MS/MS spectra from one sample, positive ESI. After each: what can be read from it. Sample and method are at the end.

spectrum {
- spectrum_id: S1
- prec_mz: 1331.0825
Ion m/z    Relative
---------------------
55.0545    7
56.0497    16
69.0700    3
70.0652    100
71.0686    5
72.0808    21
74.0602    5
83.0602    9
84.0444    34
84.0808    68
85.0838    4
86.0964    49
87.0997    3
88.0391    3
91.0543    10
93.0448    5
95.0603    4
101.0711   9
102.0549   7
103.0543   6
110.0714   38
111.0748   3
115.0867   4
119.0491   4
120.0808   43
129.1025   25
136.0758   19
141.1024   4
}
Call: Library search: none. No formula scored well. By mass alone: 136.0758 C8H10NO+, 129.1025 C6H13N2O+, 120.0808 C8H10N+, 110.0714 C5H8N3+, 103.0543 C8H7+, 102.0549 C4H8NO2+, 101.0711 C4H9N2O+, 93.0448 C5H5N2+, 91.0543 C7H7+, 86.0964 C5H12N+, 84.0808 C5H10N+, 84.0444 C4H6NO+, 83.0602 C4H7N2+, 72.0808 C4H10N+, 70.0652 C4H8N+, 56.0497 C3H6N+, 55.0545 C4H7+. Possible markers: 136.0758 (tyrosine immonium), 120.0808 (phenylalanine immonium), 110.0714 (histidine immonium). RT = 5.0 min

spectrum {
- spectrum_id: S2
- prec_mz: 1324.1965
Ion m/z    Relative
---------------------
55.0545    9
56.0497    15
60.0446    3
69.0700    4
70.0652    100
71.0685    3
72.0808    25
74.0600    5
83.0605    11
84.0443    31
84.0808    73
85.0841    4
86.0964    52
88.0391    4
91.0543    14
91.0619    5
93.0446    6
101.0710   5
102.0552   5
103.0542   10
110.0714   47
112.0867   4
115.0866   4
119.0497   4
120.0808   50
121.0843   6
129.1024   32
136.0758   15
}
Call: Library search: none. No formula scored well. By mass alone: 136.0758 C8H10NO+, 129.1024 C6H13N2O+, 120.0808 C8H10N+, 110.0714 C5H8N3+, 103.0542 C8H7+, 102.0552 C4H8NO2+, 93.0446 C5H5N2+, 91.0543 C7H7+, 86.0964 C5H12N+, 84.0808 C5H10N+, 84.0443 C4H6NO+, 83.0605 C4H7N2+, 74.0600 C3H8NO+, 72.0808 C4H10N+, 70.0652 C4H8N+, 56.0497 C3H6N+, 55.0545 C4H7+. Possible markers: 136.0758 (tyrosine immonium), 120.0808 (phenylalanine immonium), 110.0714 (histidine immonium). RT = 4.9 min

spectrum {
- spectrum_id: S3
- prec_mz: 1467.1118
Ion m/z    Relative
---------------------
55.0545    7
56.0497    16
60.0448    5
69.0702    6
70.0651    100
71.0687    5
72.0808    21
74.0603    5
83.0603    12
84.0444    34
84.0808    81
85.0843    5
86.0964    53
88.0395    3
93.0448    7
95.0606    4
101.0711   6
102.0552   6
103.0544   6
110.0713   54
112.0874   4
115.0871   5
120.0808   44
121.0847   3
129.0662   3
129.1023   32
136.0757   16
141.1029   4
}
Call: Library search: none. No formula scored well. By mass alone: 136.0757 C8H10NO+, 129.1023 C6H13N2O+, 120.0808 C8H10N+, 110.0713 C5H8N3+, 103.0544 C8H7+, 102.0552 C4H8NO2+, 101.0711 C4H9N2O+, 93.0448 C5H5N2+, 86.0964 C5H12N+, 84.0808 C5H10N+, 84.0444 C4H6NO+, 83.0603 C4H7N2+, 72.0808 C4H10N+, 70.0651 C4H8N+, 69.0702 C5H9+, 56.0497 C3H6N+, 55.0545 C4H7+. Possible markers: 136.0757 (tyrosine immonium), 120.0808 (phenylalanine immonium), 110.0713 (histidine immonium). RT = 4.9 min

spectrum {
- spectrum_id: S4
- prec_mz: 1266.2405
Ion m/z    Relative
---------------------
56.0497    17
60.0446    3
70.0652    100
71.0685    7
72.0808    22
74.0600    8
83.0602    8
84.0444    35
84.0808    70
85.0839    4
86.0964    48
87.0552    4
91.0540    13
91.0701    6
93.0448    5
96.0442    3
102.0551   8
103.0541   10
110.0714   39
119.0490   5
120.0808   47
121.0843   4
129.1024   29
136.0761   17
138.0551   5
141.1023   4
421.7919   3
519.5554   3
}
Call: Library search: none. No formula scored well. By mass alone: 136.0761 C8H10NO+, 129.1024 C6H13N2O+, 120.0808 C8H10N+, 110.0714 C5H8N3+, 103.0541 C8H7+, 102.0551 C4H8NO2+, 93.0448 C5H5N2+, 91.0540 C7H7+, 86.0964 C5H12N+, 84.0808 C5H10N+, 84.0444 C4H6NO+, 83.0602 C4H7N2+, 74.0600 C3H8NO+, 72.0808 C4H10N+, 70.0652 C4H8N+, 56.0497 C3H6N+. Possible markers: 136.0761 (tyrosine immonium), 120.0808 (phenylalanine immonium), 110.0714 (histidine immonium). RT = 4.9 min

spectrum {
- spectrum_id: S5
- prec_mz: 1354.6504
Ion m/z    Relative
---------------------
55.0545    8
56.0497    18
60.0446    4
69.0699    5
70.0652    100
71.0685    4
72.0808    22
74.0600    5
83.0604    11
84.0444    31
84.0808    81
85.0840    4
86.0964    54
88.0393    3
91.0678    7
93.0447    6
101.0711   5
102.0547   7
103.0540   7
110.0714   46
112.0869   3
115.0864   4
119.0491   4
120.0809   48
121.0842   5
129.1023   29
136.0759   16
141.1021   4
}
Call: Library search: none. No formula scored well. By mass alone: 136.0759 C8H10NO+, 129.1023 C6H13N2O+, 120.0809 C8H10N+, 110.0714 C5H8N3+, 103.0540 C8H7+, 102.0547 C4H8NO2+, 101.0711 C4H9N2O+, 93.0447 C5H5N2+, 86.0964 C5H12N+, 84.0808 C5H10N+, 84.0444 C4H6NO+, 83.0604 C4H7N2+, 72.0808 C4H10N+, 70.0652 C4H8N+, 69.0699 C5H9+, 56.0497 C3H6N+, 55.0545 C4H7+. Possible markers: 136.0759 (tyrosine immonium), 120.0809 (phenylalanine immonium), 110.0714 (histidine immonium). RT = 4.9 min

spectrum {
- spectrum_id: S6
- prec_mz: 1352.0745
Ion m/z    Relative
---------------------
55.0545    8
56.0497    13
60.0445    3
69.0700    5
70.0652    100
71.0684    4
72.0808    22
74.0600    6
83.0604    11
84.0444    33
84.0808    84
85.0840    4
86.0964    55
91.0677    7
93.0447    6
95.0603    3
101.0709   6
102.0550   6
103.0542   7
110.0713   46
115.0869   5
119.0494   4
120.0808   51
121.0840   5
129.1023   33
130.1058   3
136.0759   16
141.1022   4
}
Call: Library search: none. No formula scored well. By mass alone: 136.0759 C8H10NO+, 129.1023 C6H13N2O+, 120.0808 C8H10N+, 110.0713 C5H8N3+, 103.0542 C8H7+, 102.0550 C4H8NO2+, 101.0709 C4H9N2O+, 93.0447 C5H5N2+, 86.0964 C5H12N+, 84.0808 C5H10N+, 84.0444 C4H6NO+, 83.0604 C4H7N2+, 74.0600 C3H8NO+, 72.0808 C4H10N+, 70.0652 C4H8N+, 56.0497 C3H6N+, 55.0545 C4H7+. Possible markers: 136.0759 (tyrosine immonium), 120.0808 (phenylalanine immonium), 110.0713 (histidine immonium). RT = 4.9 min

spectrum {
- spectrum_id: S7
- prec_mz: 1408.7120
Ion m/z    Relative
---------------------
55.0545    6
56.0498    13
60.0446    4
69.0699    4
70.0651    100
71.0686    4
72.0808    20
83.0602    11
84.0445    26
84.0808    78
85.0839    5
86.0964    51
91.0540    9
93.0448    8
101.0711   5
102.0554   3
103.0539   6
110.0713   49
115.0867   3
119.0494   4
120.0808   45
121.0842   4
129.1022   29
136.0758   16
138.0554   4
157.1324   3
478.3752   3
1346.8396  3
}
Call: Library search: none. No formula scored well. By mass alone: 136.0758 C8H10NO+, 129.1022 C6H13N2O+, 120.0808 C8H10N+, 110.0713 C5H8N3+, 103.0539 C8H7+, 101.0711 C4H9N2O+, 93.0448 C5H5N2+, 91.0540 C7H7+, 86.0964 C5H12N+, 84.0808 C5H10N+, 84.0445 C4H6NO+, 83.0602 C4H7N2+, 72.0808 C4H10N+, 70.0651 C4H8N+, 56.0498 C3H6N+, 55.0545 C4H7+. Possible markers: 136.0758 (tyrosine immonium), 120.0808 (phenylalanine immonium), 110.0713 (histidine immonium). RT = 4.9 min

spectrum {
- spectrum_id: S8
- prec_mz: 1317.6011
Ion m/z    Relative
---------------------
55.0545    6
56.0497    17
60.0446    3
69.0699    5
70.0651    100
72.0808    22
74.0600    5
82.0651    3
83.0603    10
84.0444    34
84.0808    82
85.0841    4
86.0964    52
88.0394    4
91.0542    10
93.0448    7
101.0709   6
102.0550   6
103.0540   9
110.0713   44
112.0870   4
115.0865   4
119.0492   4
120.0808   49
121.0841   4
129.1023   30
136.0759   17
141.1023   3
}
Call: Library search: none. No formula scored well. By mass alone: 136.0759 C8H10NO+, 129.1023 C6H13N2O+, 120.0808 C8H10N+, 110.0713 C5H8N3+, 103.0540 C8H7+, 102.0550 C4H8NO2+, 101.0709 C4H9N2O+, 93.0448 C5H5N2+, 91.0542 C7H7+, 86.0964 C5H12N+, 84.0808 C5H10N+, 84.0444 C4H6NO+, 83.0603 C4H7N2+, 74.0600 C3H8NO+, 72.0808 C4H10N+, 70.0651 C4H8N+, 69.0699 C5H9+, 56.0497 C3H6N+, 55.0545 C4H7+. Possible markers: 136.0759 (tyrosine immonium), 120.0808 (phenylalanine immonium), 110.0713 (histidine immonium). RT = 4.9 min

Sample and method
Organism: Mus musculus
Mass spectrometer: Q Exactive
Extract: 70% methanol
Material: blood serum
Study: BAAT knockout mouse metabolome
Keywords: Mouse, bile acid, BAAT
